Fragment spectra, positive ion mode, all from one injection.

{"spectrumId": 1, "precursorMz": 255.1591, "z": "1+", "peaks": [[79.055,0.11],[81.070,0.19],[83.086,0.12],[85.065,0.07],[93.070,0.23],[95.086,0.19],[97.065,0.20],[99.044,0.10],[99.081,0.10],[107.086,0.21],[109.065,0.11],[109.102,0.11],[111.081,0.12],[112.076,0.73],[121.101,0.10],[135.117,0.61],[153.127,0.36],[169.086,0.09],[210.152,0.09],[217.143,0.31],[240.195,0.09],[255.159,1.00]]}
Ion formula C14H23O4+; adduct and structure open. Confidence 0.97. RT = 202 s.
Peak formulas, by exact mass: m/z 255.159 C14H23O4+ (precursor); m/z 217.143 C11H21O4+ loss of C3H2; m/z 169.086 C9H13O3+ loss of C5H10O; m/z 153.127 C10H17O+ loss of C4H6O3; m/z 135.117 C10H15+ loss of C4H8O4; m/z 121.101 C9H13+ loss of C5H10O4; m/z 111.081 C7H11O+ loss of C7H12O3; m/z 109.102 C8H13+ loss of C6H10O4; m/z 109.065 C7H9O+ loss of C7H14O3; m/z 107.086 C8H11+ loss of C6H12O4; m/z 99.081 C6H11O+ loss of C8H12O3; m/z 99.044 C5H7O2+ loss of C9H16O2; m/z 97.065 C6H9O+ loss of C8H14O3; m/z 95.086 C7H11+ loss of C7H12O4; m/z 93.070 C7H9+ loss of C7H14O4; m/z 85.065 C5H9O+ loss of C9H14O3; m/z 83.086 C6H11+ loss of C8H12O4; m/z 81.070 C6H9+ loss of C8H14O4; m/z 79.055 C6H7+ loss of C8H16O4

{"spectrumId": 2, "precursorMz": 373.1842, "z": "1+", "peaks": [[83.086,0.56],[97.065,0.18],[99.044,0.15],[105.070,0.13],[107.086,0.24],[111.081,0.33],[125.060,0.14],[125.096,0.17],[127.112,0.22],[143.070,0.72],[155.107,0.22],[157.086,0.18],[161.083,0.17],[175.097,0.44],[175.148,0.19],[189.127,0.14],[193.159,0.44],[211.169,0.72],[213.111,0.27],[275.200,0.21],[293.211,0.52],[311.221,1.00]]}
Fragments with one fitting formula: 143.070 C7H11O3+, 127.112 C8H15O+, 125.060 C7H9O2+, 111.081 C7H11O+, 107.086 C8H11+, 105.070 C8H9+, 99.044 C5H7O2+, 97.065 C6H9O+, 83.086 C6H11+. No confident formula. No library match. RT = 198 s

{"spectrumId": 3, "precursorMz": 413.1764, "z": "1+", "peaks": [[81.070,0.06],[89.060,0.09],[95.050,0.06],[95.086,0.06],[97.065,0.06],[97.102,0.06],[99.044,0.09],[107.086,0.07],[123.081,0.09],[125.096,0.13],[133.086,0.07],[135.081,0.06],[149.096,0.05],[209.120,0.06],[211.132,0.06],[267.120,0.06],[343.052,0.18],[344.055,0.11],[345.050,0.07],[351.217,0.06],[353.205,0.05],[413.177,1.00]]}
Losses from the precursor: C6H10O4 to 267.120. Fragments with one fitting formula: 149.096 C10H13O+, 107.086 C8H11+, 99.044 C5H7O2+, 97.102 C7H13+, 97.065 C6H9O+, 95.086 C7H11+, 95.050 C6H7O+, 89.060 C4H9O2+, 81.070 C6H9+. Commonly read as 89.060 (polyethylene glycol unit), though other structures fit. No confident formula. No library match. RT = 200 s

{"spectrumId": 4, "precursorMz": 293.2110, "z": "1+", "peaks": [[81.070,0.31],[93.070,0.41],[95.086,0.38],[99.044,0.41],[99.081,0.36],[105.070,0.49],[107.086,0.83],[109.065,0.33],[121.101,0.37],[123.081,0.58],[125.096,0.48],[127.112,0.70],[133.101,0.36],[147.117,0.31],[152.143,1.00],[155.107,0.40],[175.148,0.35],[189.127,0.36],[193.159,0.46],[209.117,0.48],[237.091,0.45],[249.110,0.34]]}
Ion formula C18H29O3+; adduct and structure open. Confidence 1.00. RT = 199 s.
Peak formulas, by exact mass: m/z 209.117 C12H17O3+ loss of C6H12; m/z 193.159 C13H21O+ loss of C5H8O2; m/z 189.127 C13H17O+ loss of C5H12O2; m/z 175.148 C13H19+ loss of C5H10O3; m/z 155.107 C9H15O2+ loss of C9H14O; m/z 147.117 C11H15+ loss of C7H14O3; m/z 127.112 C8H15O+ loss of C10H14O2; m/z 121.101 C9H13+ loss of C9H16O3; m/z 109.065 C7H9O+ loss of C11H20O2; m/z 107.086 C8H11+ loss of C10H18O3; m/z 105.070 C8H9+ loss of C10H20O3; m/z 99.081 C6H11O+ loss of C12H18O2; m/z 99.044 C5H7O2+ loss of C13H22O; m/z 95.086 C7H11+ loss of C11H18O3; m/z 93.070 C7H9+; m/z 81.070 C6H9+

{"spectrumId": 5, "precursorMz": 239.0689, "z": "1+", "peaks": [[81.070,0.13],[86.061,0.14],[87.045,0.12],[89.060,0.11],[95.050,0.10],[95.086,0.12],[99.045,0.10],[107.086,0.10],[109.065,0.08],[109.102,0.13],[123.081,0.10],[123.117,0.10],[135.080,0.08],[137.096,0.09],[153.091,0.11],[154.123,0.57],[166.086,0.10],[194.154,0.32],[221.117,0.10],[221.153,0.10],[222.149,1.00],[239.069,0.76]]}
Fragments with one fitting formula: 109.065 C7H9O+, 99.045 C5H7O2+, 95.086 C7H11+, 95.050 C6H7O+, 89.060 C4H9O2+, 87.045 C4H7O2+, 86.061 C4H8NO+, 81.070 C6H9+. No confident formula. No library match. RT = 191 s

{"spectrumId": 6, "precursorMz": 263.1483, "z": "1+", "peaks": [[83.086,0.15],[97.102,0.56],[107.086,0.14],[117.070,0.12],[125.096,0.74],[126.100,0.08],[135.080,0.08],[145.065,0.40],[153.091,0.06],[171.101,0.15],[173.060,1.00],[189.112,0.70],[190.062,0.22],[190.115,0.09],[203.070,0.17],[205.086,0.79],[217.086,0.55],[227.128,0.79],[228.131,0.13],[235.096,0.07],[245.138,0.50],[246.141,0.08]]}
Ion formula C12H23O6+; adduct and structure open. Confidence 0.99. RT = 161 s.
Peak formulas, by exact mass: m/z 245.138 C12H21O5+ loss of H2O; m/z 227.128 C12H19O4+ loss of 2 H2O; m/z 189.112 C9H17O4+ loss of C3H6O2; m/z 171.101 C9H15O3+ loss of C3H8O3; m/z 153.091 C9H13O2+ loss of C3H10O4; m/z 145.065 C10H9O+ loss of C2H14O5; m/z 117.070 C9H9+ loss of C3H14O6; m/z 107.086 C8H11+ loss of C4H12O6; m/z 97.102 C7H13+ loss of C5H10O6; m/z 83.086 C6H11+ loss of C6H12O6

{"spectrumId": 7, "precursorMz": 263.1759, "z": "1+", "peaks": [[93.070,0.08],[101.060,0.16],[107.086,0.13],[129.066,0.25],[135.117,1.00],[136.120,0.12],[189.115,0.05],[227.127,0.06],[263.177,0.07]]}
Fragments with one fitting formula: 135.117 C10H15+, 129.066 C5H9N2O2+, 107.086 C8H11+, 101.060 C5H9O2+, 93.070 C7H9+. Ranked ion formulas (unconfirmed): C15H23N2O2+ 0.19. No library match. RT = 184 s

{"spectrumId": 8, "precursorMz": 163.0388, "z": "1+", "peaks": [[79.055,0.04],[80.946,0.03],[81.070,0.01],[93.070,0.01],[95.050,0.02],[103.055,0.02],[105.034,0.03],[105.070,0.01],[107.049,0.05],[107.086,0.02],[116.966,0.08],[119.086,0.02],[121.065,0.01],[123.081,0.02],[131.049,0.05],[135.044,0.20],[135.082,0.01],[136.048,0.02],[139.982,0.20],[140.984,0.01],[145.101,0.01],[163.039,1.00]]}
Ion formula C9H7O3+; adduct and structure open. RT = 145 s

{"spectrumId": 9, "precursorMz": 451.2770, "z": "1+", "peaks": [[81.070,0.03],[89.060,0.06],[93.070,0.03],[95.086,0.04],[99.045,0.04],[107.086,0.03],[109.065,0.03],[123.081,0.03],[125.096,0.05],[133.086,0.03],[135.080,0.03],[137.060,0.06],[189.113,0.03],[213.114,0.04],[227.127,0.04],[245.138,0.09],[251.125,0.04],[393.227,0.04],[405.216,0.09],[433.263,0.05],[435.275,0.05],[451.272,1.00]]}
Fragments with one fitting formula: 109.065 C7H9O+, 107.086 C8H11+, 99.045 C5H7O2+, 95.086 C7H11+, 93.070 C7H9+, 89.060 C4H9O2+, 81.070 C6H9+. Commonly read as 89.060 (polyethylene glycol unit), though other structures fit. No confident formula. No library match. RT = 196 s

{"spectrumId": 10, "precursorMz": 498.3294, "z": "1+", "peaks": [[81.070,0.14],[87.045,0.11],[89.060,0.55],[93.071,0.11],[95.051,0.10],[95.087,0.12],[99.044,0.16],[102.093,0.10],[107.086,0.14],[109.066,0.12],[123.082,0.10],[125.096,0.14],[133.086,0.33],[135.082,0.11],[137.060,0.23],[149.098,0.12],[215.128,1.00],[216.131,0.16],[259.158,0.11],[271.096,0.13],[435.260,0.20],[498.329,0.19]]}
Best ion formula, uncertain: C23H48NO10+. Confidence 0.58. RT = 202 s.
Peak formulas, by exact mass: m/z 498.329 C23H48NO10+ (precursor); m/z 435.260 C21H39O9+ loss of C2H9NO; m/z 259.158 C16H21NO2+•; m/z 215.128 C11H19O4+; m/z 137.060 C8H9O2+; m/z 107.086 C8H11+; m/z 99.044 C5H7O2+; m/z 89.060 C4H9O2+; m/z 81.070 C6H9+

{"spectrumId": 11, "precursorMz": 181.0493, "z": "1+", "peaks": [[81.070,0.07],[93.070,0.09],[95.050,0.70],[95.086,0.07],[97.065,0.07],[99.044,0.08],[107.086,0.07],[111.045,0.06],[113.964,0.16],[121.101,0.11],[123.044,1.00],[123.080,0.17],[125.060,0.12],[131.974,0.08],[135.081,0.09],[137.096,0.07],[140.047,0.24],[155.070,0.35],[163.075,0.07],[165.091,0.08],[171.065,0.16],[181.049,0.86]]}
[M+H-H2O]+ of C9H10O5; probably Syringic acid, COc1cc(C(=O)O)cc(OC)c1O or a near isomer. Confidence 0.82. RT = 137 s.
Peak formulas, by exact mass: m/z 181.049 C9H9O4+ (precursor); m/z 140.047 C7H8O3+•; m/z 125.060 C7H9O2+ loss of C2O2; m/z 123.044 C7H7O2+ loss of C2H2O2; m/z 111.045 C6H7O2+ loss of C3H2O2; m/z 99.044 C5H7O2+ loss of C4H2O2; m/z 97.065 C6H9O+ loss of C3O3; m/z 95.050 C6H7O+ loss of C3H2O3; m/z 93.070 C7H9+ loss of C2O4; m/z 81.070 C6H9+ loss of C3O4
Chance of each structure for C9H10O5 [M+H-H2O]+: Syringic acid, COc1cc(C(=O)O)cc(OC)c1O (0.40); none of these (0.60)

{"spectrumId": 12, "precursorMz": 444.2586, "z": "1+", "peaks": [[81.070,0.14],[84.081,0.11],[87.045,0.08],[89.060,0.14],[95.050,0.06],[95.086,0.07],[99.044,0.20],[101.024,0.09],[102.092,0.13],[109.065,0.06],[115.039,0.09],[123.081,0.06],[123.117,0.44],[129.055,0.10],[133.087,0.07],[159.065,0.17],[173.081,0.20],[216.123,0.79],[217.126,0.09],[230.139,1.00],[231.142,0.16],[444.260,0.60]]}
Best ion formula, uncertain: C22H38NO8+. Confidence 0.69. RT = 178 s.
Peak formulas, by exact mass: m/z 444.260 C22H38NO8+ (precursor); m/z 230.139 C11H20NO4+; m/z 216.123 C10H18NO4+; m/z 173.081 C8H13O4+; m/z 159.065 C7H11O4+; m/z 129.055 C6H9O3+; m/z 123.117 C9H15+; m/z 115.039 C5H7O3+; m/z 109.065 C7H9O+; m/z 102.092 C5H12NO+; m/z 101.024 C4H5O3+; m/z 99.044 C5H7O2+; m/z 95.086 C7H11+; m/z 95.050 C6H7O+; m/z 89.060 C4H9O2+; m/z 87.045 C4H7O2+; m/z 84.081 C5H10N+; m/z 81.070 C6H9+
Chance of each structure for C22H37NO8 [M+H]+: CCOC(=O)CCC(=O)OCCN1C(C)(C)CC(OC(=O)CCC(=O)OC)CC1(C)C (in silico) (0.12); none of these (0.88)

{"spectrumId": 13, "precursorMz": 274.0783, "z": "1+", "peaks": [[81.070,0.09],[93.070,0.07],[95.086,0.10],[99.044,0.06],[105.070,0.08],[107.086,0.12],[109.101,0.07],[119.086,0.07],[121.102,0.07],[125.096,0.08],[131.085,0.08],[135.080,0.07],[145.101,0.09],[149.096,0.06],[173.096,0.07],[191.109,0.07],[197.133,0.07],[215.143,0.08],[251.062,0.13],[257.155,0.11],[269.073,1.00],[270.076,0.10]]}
Fragments with one fitting formula: 99.044 C5H7O2+, 93.070 C7H9+. No confident formula. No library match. RT = 190 s

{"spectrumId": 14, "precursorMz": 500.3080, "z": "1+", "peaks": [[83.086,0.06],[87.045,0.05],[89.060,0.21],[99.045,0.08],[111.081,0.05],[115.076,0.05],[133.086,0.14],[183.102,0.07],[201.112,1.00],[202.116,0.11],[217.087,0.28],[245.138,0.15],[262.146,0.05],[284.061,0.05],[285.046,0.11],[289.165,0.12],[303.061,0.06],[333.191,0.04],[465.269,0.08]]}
Fragments with one fitting formula: 115.076 C6H11O2+, 111.081 C7H11O+, 99.045 C5H7O2+, 89.060 C4H9O2+, 83.086 C6H11+. Commonly read as 89.060 (polyethylene glycol unit), though other structures fit. No confident formula. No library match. RT = 189 s

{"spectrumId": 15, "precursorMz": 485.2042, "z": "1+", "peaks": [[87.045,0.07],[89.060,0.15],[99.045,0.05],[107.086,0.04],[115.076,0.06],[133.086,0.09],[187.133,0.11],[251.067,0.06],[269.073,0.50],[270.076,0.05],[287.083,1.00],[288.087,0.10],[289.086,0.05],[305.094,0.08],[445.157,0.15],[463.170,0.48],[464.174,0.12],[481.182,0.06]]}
Fragments with one fitting formula: 115.076 C6H11O2+, 89.060 C4H9O2+. No confident formula. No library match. RT = 191 s

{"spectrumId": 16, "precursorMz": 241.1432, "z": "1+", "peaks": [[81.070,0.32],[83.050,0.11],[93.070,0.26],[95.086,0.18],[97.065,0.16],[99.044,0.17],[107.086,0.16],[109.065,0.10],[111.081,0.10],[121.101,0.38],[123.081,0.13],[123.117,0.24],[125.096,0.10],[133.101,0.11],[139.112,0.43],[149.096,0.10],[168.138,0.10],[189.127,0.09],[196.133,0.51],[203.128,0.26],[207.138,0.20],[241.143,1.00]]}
Best ion formula, uncertain: C13H21O4+. Confidence 0.87. RT = 182 s.
Peak formulas, by exact mass: m/z 241.143 C13H21O4+ (precursor); m/z 203.128 C10H19O4+ loss of C3H2; m/z 149.096 C10H13O+ loss of C3H8O3; m/z 139.112 C9H15O+ loss of C4H6O3; m/z 123.117 C9H15+ loss of C4H6O4; m/z 121.101 C9H13+ loss of C4H8O4; m/z 111.081 C7H11O+ loss of C6H10O3; m/z 109.065 C7H9O+ loss of C6H12O3; m/z 107.086 C8H11+ loss of C5H10O4; m/z 99.044 C5H7O2+ loss of C8H14O2; m/z 97.065 C6H9O+ loss of C7H12O3; m/z 95.086 C7H11+ loss of C6H10O4; m/z 93.070 C7H9+ loss of C6H12O4; m/z 83.050 C5H7O+ loss of C8H14O3; m/z 81.070 C6H9+ loss of C7H12O4
Chance of each structure for C13H20O4 [M+H]+: bis(prop-2-enyl) heptanedioate, C=CCOC(=O)CCCCCC(=O)OCC=C (0.04); C#CCOC(=O)CCCCCCCCC(=O)O (in silico) (0.03); 9-acetyloxynona-2,7-dienyl acetate, CC(=O)OCC=CCCCC=CCOC(C)=O (0.03); none of these (0.90)

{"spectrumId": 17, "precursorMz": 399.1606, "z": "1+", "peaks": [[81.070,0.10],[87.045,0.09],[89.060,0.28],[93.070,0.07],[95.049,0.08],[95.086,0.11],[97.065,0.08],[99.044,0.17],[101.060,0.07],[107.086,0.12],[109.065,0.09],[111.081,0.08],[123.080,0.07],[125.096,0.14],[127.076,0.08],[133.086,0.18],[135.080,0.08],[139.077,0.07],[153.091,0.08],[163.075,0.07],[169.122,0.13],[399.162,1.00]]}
Best ion formula, uncertain: C17H28NaO9+. This ion alone may not settle the call. Confidence 0.64. RT = 188 s.
Peak formulas, by exact mass: m/z 399.162 C17H28NaO9+ (precursor); m/z 169.122 C10H17O2+; m/z 163.075 C10H11O2+; m/z 153.091 C9H13O2+; m/z 127.076 C7H11O2+; m/z 111.081 C7H11O+; m/z 109.065 C7H9O+; m/z 107.086 C8H11+; m/z 101.060 C5H9O2+; m/z 99.044 C5H7O2+; m/z 97.065 C6H9O+; m/z 95.086 C7H11+; m/z 95.049 C6H7O+; m/z 93.070 C7H9+; m/z 89.060 C4H9O2+; m/z 87.045 C4H7O2+; m/z 81.070 C6H9+

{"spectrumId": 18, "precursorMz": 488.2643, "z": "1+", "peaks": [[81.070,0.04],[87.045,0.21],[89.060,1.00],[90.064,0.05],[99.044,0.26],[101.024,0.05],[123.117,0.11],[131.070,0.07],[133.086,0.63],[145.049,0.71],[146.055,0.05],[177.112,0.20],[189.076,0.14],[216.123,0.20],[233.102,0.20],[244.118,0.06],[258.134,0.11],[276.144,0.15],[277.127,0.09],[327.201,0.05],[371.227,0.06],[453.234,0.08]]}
Ranked ion formulas (unconfirmed): C27H38NO7+ 0.80. Assuming C27H38NO7+: main product ions: 277.127 C12H21O7+, 276.144 C12H22NO6+, 258.134 C12H20NO5+, 244.118 C11H18NO5+, 233.102 C10H17O6+, 216.123 C10H18NO4+, 189.076 C8H13O5+, 145.049 C6H9O4+, 131.070 C6H11O3+, 123.117 C9H15+, 101.024 C4H5O3+, 99.044 C5H7O2+, 87.045 C4H7O2+, 81.070 C6H9+. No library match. RT = 147 s

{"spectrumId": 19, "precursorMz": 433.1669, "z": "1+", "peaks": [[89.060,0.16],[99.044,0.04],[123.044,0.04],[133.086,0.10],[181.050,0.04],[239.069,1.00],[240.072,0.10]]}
Fragments with one fitting formula: 89.060 C4H9O2+. Commonly read as 89.060 (polyethylene glycol unit), though other structures fit. No confident formula. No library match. RT = 190 s

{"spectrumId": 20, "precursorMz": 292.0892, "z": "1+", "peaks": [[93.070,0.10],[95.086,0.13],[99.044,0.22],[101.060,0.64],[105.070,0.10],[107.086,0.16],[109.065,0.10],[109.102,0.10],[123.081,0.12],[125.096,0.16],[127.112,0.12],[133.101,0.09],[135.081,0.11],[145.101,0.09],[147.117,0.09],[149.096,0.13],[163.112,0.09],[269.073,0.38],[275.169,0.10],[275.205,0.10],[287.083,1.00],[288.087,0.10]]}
Fragments with one fitting formula: 109.065 C7H9O+, 101.060 C5H9O2+, 99.044 C5H7O2+. No confident formula. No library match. RT = 189 s

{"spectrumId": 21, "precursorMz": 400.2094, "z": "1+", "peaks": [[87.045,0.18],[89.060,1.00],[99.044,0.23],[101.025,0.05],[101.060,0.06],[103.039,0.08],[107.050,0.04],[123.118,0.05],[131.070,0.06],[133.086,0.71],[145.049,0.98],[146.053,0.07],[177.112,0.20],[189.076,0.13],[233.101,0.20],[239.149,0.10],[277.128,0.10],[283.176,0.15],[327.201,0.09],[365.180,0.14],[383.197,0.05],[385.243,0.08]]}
Fragments with one fitting formula: 103.039 C4H7O3+, 101.060 C5H9O2+, 99.044 C5H7O2+, 89.060 C4H9O2+, 87.045 C4H7O2+. Commonly read as 89.060 (polyethylene glycol unit), though other structures fit. No confident formula. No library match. RT = 133 s

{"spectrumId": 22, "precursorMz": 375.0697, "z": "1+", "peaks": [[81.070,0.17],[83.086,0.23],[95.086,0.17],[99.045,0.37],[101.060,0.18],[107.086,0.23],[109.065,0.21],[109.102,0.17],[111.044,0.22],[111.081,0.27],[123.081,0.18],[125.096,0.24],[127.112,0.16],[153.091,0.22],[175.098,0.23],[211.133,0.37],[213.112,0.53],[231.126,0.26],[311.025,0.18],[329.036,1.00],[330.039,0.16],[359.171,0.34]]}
Fragments with one fitting formula: 127.112 C8H15O+, 111.081 C7H11O+, 111.044 C6H7O2+, 109.102 C8H13+, 109.065 C7H9O+, 107.086 C8H11+, 101.060 C5H9O2+, 99.045 C5H7O2+, 95.086 C7H11+, 83.086 C6H11+, 81.070 C6H9+. No confident formula. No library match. RT = 186 s

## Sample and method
Source given for the study: environmental samples
MS platform: Q Exactive
Preparation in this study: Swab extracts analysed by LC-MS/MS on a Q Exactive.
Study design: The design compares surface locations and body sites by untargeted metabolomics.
Area: Driver
Material: car surface swab
Data set: MS Human habitat Group 3
